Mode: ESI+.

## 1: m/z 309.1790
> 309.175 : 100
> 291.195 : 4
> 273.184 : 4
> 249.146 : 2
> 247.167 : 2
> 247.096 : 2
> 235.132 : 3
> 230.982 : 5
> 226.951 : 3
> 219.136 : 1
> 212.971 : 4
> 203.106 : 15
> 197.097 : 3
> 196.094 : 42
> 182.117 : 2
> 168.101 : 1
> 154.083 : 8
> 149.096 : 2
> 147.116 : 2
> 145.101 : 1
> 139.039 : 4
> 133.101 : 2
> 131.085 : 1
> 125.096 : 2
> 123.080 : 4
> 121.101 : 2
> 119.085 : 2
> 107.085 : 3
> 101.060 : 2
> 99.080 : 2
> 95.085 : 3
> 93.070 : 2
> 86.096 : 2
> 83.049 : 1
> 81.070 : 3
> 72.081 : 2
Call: Fragments with one fitting formula: 139.039 C7H7O3+, 123.080 C8H11O+, 107.085 C8H11+, 95.085 C7H11+, 81.070 C6H9+. No confident formula. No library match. tR 4.1 min.

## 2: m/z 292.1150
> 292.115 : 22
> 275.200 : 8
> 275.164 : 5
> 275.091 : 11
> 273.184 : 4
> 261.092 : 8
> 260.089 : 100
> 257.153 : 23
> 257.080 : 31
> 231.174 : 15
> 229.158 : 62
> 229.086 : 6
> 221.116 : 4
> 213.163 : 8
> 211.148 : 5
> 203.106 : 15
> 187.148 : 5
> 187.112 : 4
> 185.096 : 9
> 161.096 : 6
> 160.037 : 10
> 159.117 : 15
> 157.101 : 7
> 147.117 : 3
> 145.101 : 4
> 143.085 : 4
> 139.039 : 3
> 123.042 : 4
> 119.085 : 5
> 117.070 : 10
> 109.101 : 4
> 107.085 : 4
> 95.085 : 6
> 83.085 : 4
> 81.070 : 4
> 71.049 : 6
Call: Likely formula C13H19NO5 ([M+Na]+, ion C13H19NNaO5+). tR 4.1 min.

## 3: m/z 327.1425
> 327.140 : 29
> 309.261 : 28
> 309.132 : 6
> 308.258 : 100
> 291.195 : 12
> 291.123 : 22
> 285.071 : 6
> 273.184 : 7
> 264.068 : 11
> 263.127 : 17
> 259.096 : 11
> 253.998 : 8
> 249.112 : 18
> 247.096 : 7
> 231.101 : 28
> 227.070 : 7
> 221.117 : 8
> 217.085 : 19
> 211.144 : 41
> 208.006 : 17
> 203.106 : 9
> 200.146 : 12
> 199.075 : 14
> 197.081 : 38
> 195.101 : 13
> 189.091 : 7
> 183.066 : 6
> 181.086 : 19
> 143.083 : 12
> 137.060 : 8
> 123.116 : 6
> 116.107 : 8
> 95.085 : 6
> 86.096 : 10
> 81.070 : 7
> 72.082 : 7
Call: Best ion formula, uncertain: C16H23O7+. The call may need more than this one scan. tR 4.0 min.

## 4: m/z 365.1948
> 365.193 : 100 C20H29O6+ precursor
> 348.183 : 9
> 347.183 : 66
> 330.172 : 9
> 329.174 : 80 C20H25O4+ (2 H2O lost)
> 311.164 : 30 C20H23O3+ (3 H2O lost)
> 307.153 : 24 C17H23O5+ (C3H6O lost)
> 293.154 : 11 C20H21O2+ (H8O4 lost)
> 290.145 : 9
> 289.143 : 66 C17H21O4+ (C3H8O2 lost)
> 287.163 : 16 C18H23O3+ (C2H6O3 lost)
> 283.169 : 16 C19H23O2+ (CH6O4 lost)
> 271.132 : 58 C17H19O3+ (C3H10O3 lost)
> 269.153 : 17 C18H21O2+ (C2H8O4 lost)
> 261.148 : 12 C16H21O3+ (C4H8O3 lost)
> 255.174 : 10 C18H23O+ (C2H6O5 lost)
> 253.122 : 14 C17H17O2+ (C3H12O4 lost)
> 243.138 : 28 C16H19O2+ (C4H10O4 lost)
> 241.158 : 11 C17H21O+ (C3H8O5 lost)
> 229.123 : 9 C15H17O2+ (C5H12O4 lost)
> 225.127 : 17
> 221.116 : 23 C13H17O3+ (C7H12O3 lost)
> 215.127 : 33 C11H19O4+ (C9H10O2 lost)
> 211.112 : 9
> 203.106 : 15 C13H15O2+ (C7H14O4 lost)
> 201.128 : 9 C14H17O+ (C6H12O5 lost)
> 181.085 : 13 C10H13O3+ (C10H16O3 lost)
> 165.091 : 30 C10H13O2+
> 163.075 : 9 C10H11O2+
> 161.095 : 9 C11H13O+
> 137.096 : 27 C9H13O+
> 135.080 : 10 C9H11O+
> 109.065 : 20 C7H9O+
> 107.085 : 15 C8H11+
> 95.085 : 11 C7H11+
> 81.070 : 15 C6H9+
Call: Best ion formula, uncertain: C20H29O6+. tR 4.0 min.

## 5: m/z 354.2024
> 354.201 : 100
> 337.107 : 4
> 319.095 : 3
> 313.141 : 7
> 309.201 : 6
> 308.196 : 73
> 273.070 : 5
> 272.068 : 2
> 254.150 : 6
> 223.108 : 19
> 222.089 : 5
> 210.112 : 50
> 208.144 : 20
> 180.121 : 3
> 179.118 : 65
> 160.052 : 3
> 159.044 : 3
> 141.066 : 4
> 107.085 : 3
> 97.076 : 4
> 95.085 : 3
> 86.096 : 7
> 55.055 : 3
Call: Mass differences fit CH2O2 to 308.196, C6H10O4 to 208.144. Fragments with one fitting formula: 141.066 C6H9N2O2+, 97.076 C5H9N2+, 86.096 C5H12N+. Formula candidates: C17H28N3O5+ 0.30. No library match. tR 4.0 min.

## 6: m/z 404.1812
> 359.178 : 11
> 358.175 : 87 C19H24N3O4+ (CH2O2 lost)
> 336.105 : 11
> 335.098 : 35
> 334.093 : 65
> 319.079 : 9
> 318.074 : 16
> 316.165 : 11 C17H22N3O3+ (C3H4O3 lost)
> 307.077 : 5
> 306.098 : 7
> 290.076 : 26
> 289.071 : 56
> 287.102 : 14 C15H15N2O4+ (C5H11NO2 lost)
> 278.102 : 5 C14H16NO5+ (C6H10N2O lost)
> 263.162 : 5
> 263.092 : 9
> 262.081 : 11
> 261.076 : 33
> 260.110 : 10
> 259.107 : 100 C14H15N2O3+ (C6H11NO3 lost)
> 245.092 : 27 C13H13N2O3+ (C7H13NO3 lost)
> 231.114 : 7
> 227.125 : 5
> 226.122 : 15 C15H16NO+ (C5H10N2O5 lost)
> 223.095 : 7 C12H15O4+ (C8H11N3O2 lost)
> 218.100 : 6
> 217.097 : 57 C12H13N2O2+ (C8H13NO4 lost)
> 211.108 : 10 C10H15N2O3+ (C10H11NO3 lost)
> 200.071 : 6 C12H10NO2+
> 189.102 : 21 C11H13N2O+
> 172.075 : 51 C11H10NO+
> 120.081 : 6 C8H10N+
> 95.085 : 8 C7H11+
> 81.070 : 5 C6H9+
> 72.081 : 25 C4H10N+
> 70.029 : 6 C3H4NO+
Call: Likely formula C20H25N3O6 ([M+H]+, ion C20H26N3O6+). tR 4.0 min.

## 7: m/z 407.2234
> 390.263 : 3
> 390.116 : 4
> 388.210 : 7
> 372.108 : 8
> 367.148 : 8
> 345.187 : 3
> 303.086 : 69
> 301.160 : 7 C11H21N6O4+ (C4H10O3 lost)
> 285.075 : 14
> 283.151 : 27
> 273.075 : 44
> 269.135 : 26
> 262.126 : 3
> 261.124 : 12
> 259.096 : 11
> 257.080 : 6
> 253.140 : 11
> 239.125 : 13
> 229.086 : 7
> 223.096 : 8
> 208.102 : 5
> 207.099 : 100 C8H11N6O+
> 181.085 : 4
> 178.092 : 4
> 177.088 : 86 C7H9N6+
> 163.072 : 36 C6H7N6+
> 135.080 : 3
> 120.081 : 6 C8H10N+
> 119.085 : 3
> 107.085 : 3
> 95.085 : 4
> 86.096 : 7 C5H12N+
> 81.070 : 4
> 69.033 : 4 C4H5O+
Call: Likely formula C15H30N6O7 ([M+H]+, ion C15H31N6O7+). tR 4.0 min.
Ranked candidates for C15H30N6O7 [M+H]+: COCOCN(COC)c1nc(N(CO)COC)nc(N(COC)COC)n1, p=49%; not listed, p=51%

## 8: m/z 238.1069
> 238.107 : 70 C12H16NO4+ precursor
> 198.112 : 21
> 178.086 : 15 C10H12NO2+ (C2H4O2 lost)
> 150.091 : 12 C9H12NO+ (C3H4O3 lost)
> 139.058 : 3
> 138.055 : 100 C7H8NO2+ (C5H8O2 lost)
> 101.060 : 13 C5H9O2+ (C7H7NO2 lost)
> 83.049 : 5 C5H7O+ (C7H9NO3 lost)
> 55.054 : 8 C4H7+ (C8H9NO4 lost)
Call: Likely formula C12H16NO4 ([M]+, ion C12H16NO4+). tR 4.1 min.
Ranked candidates for C12H16NO4 [M]+: COC(=O)c1ccc[n+](CCCCC(=O)O)c1 (in silico), p=12%; not listed, p=88%

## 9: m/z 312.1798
> 294.242 : 4
> 267.122 : 17 C14H19O5+ (C2H7N lost)
> 249.110 : 5
> 221.117 : 7 C13H17O3+ (C3H9NO2 lost)
> 207.100 : 3
> 206.126 : 7
> 205.122 : 100 C13H17O2+ (C3H9NO3 lost)
> 151.095 : 6
> 150.091 : 43 C9H12NO+ (C7H14O4 lost)
> 139.039 : 5 C7H7O3+ (C9H19NO2 lost)
> 95.085 : 3
Call: Ion formula C16H26NO5+; adduct and structure open. This scan alone may not settle the call. tR 4.0 min.

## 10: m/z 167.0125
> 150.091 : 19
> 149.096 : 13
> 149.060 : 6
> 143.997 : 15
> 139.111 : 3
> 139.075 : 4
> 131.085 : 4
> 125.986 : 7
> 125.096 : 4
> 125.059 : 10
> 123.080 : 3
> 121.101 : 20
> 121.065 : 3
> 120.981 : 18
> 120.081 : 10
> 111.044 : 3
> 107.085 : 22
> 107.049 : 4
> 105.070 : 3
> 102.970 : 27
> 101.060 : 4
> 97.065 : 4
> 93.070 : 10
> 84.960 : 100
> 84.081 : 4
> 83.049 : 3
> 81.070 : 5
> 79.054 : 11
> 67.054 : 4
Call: Reads as calcium adduct ion (CaC5H7N2O2+). This scan alone may not settle the call. tR 4.1 min.

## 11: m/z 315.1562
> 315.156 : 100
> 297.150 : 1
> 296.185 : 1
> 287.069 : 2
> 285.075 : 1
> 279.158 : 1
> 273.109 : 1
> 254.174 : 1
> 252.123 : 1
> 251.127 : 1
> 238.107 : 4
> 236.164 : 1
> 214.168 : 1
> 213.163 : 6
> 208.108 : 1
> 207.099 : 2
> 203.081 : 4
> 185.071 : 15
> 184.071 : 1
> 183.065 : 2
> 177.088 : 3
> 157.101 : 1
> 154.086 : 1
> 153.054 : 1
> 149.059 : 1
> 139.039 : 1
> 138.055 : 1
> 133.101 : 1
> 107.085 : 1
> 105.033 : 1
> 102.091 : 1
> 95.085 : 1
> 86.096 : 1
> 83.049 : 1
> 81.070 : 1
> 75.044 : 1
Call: Best ion formula, uncertain: C17H24NaO4+. This ion alone may not settle the call. tR 4.1 min.

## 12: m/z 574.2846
> 574.285 : 51 C27H44NO12+ precursor
> 386.180 : 3
> 361.168 : 5
> 360.164 : 65 C16H26NO8+
> 320.134 : 4
> 242.138 : 5 C12H20NO4+
> 217.126 : 4
> 216.123 : 100 C10H18NO4+
> 176.091 : 4 C7H14NO4+
> 159.065 : 77 C7H11O4+
> 145.049 : 4 C6H9O4+
> 123.117 : 42 C9H15+
> 115.039 : 13 C5H7O3+
> 102.091 : 10 C5H12NO+
> 99.044 : 14 C5H7O2+
> 84.081 : 12 C5H10N+
> 81.070 : 14 C6H9+
Call: Best ion formula, uncertain: C27H44NO12+. tR 4.0 min.

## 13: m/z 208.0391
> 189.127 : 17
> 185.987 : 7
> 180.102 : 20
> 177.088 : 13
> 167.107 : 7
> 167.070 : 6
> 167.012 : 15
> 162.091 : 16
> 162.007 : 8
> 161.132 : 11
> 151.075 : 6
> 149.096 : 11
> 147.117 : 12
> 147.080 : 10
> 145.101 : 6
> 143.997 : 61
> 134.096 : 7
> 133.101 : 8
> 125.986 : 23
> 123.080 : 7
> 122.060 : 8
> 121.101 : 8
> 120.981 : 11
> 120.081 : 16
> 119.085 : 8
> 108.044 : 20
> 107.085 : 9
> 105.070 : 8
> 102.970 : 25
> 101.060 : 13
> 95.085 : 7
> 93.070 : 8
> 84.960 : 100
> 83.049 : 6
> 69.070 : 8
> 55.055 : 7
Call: Fragments with one fitting formula: 69.070 C5H9+, 55.055 C4H7+. No confident formula. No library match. tR 4.0 min.

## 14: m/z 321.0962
> 304.089 : 11
> 303.086 : 100 C16H15O6+ (H2O lost)
> 302.181 : 3
> 285.075 : 14 C16H13O5+ (2 H2O lost)
> 273.075 : 18 C15H13O5+ (CH4O2 lost)
> 259.096 : 8 C15H15O4+ (CH2O3 lost)
> 257.080 : 13 C15H13O4+ (CH2O2 + H2O lost)
> 231.065 : 5 C13H11O4+ (C3H6O3 lost)
> 229.086 : 20 C14H13O3+ (C2H4O4 lost)
> 213.091 : 4
> 151.039 : 4
> 139.039 : 3
> 95.085 : 4
Call: [M+H]+ of C16H16O7; a weak lead is barceloneic acid A, COc1cc(O)c(Oc2cc(C)cc(O)c2C(=O)O)c(CO)c1 or something close to it. tR 4.1 min.

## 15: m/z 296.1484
> 287.091 : 17
> 278.247 : 64
> 278.175 : 31
> 277.212 : 17
> 277.143 : 21
> 251.091 : 100 C13H15O5+ (C2H7N lost)
> 243.101 : 47 C15H15O3+ (2 H2O + NH3 lost)
> 237.112 : 34 C13H17O4+ (C2H5NO lost)
> 233.080 : 24 C13H13O4+ (C2H9NO lost)
> 223.148 : 23
> 219.101 : 27 C13H15O3+ (C2H7NO2 lost)
> 215.107 : 21 C14H15O2+ (CH7NO3 lost)
> 205.085 : 28 C12H13O3+ (C3H9NO2 lost)
> 195.101 : 37 C11H15O3+ (C4H7NO2 lost)
> 181.085 : 23 C10H13O3+ (C5H9NO2 lost)
> 180.101 : 40 C10H14NO2+ (C5H8O3 lost)
> 147.117 : 21 C11H15+ (C4H7NO5 lost)
> 139.075 : 21 C8H11O2+ (C7H11NO3 lost)
> 139.039 : 46 C7H7O3+ (C8H15NO2 lost)
> 135.080 : 18 C9H11O+ (C6H11NO4 lost)
> 133.101 : 17 C10H13+ (C5H9NO5 lost)
> 129.055 : 18 C6H9O3+ (C9H13NO2 lost)
> 122.060 : 32 C7H8NO+ (C8H14O4 lost)
> 121.101 : 19
> 120.081 : 41 C8H10N+ (C7H12O5 lost)
> 119.085 : 20 C9H11+ (C6H11NO5 lost)
> 109.101 : 17 C8H13+ (C7H9NO5 lost)
> 109.065 : 17 C7H9O+ (C8H13NO4 lost)
> 107.085 : 22 C8H11+ (C7H11NO5 lost)
> 105.070 : 17 C8H9+ (C7H13NO5 lost)
> 95.085 : 31 C7H11+
> 93.070 : 22 C7H9+
> 83.049 : 17 C5H7O+
> 81.070 : 24 C6H9+
> 70.065 : 31 C4H8N+
> 69.070 : 16 C5H9+
Call: Best ion formula, uncertain: C15H22NO5+. tR 4.0 min.

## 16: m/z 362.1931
> 362.194 : 100 C18H29NNaO5+ precursor
> 345.207 : 2
> 345.170 : 2
> 344.185 : 4
> 326.073 : 2
> 321.168 : 2 C18H25O5+ (H4NNa lost)
> 321.064 : 2
> 318.202 : 7 C17H29NNaO3+ (CO2 lost)
> 269.136 : 2 C12H22NaO5+ (C6H7N lost)
> 262.104 : 3 C12H17NNaO4+ (C6H12O lost)
> 231.066 : 2
> 207.099 : 6 C10H16NaO3+ (C8H13NO2 lost)
> 177.088 : 5 C9H14NaO2+ (C9H15NO3 lost)
> 170.117 : 7 C9H16NO2+ (C9H13NaO3 lost)
> 163.072 : 7 C8H12NaO2+ (C10H17NO3 lost)
> 161.096 : 2 C11H13O+
> 159.117 : 2 C12H15+
> 145.101 : 2 C11H13+
> 137.096 : 2 C9H13O+
> 133.101 : 2 C10H13+
> 125.096 : 2 C8H13O+
> 121.101 : 2
> 119.086 : 2 C9H11+
> 109.101 : 2 C8H13+
> 109.065 : 2 C7H9O+
> 107.085 : 3 C8H11+
> 105.070 : 2 C8H9+
> 102.055 : 2 C4H8NO2+
> 97.065 : 2 C6H9O+
> 95.085 : 4 C7H11+
> 95.049 : 2 C6H7O+
> 93.070 : 3 C7H9+
> 81.070 : 3 C6H9+
> 71.049 : 2 C4H7O+
> 69.070 : 2 C5H9+
> 67.054 : 2 C5H7+
Call: Best ion formula, uncertain: C18H29NNaO5+. tR 4.1 min.

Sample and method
Sample origin: Alternaria
Acquired on: Q Exactive
Method: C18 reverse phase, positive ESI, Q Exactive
Time: 3 weeks
Material: fungal culture extract
Extract: ethyl acetate
Study: Chemical and Genetic Fungal Diversity
Tags: LCMS, ALTERNARIA
